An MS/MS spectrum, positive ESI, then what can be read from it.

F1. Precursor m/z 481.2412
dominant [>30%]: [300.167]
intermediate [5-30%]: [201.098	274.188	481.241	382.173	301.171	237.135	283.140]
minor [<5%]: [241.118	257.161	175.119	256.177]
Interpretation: Unknown. Observed at 2.5 min.

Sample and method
Species: Streptomyces sp.
MS platform: Q Exactive
Preparation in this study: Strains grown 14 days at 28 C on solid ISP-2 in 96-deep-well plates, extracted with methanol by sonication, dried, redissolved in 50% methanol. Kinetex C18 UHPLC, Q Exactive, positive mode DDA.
Extract: methanol
Method: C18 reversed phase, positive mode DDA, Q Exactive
Material: culture extract
Time: 14 days
Medium: ISP-2 agar
Data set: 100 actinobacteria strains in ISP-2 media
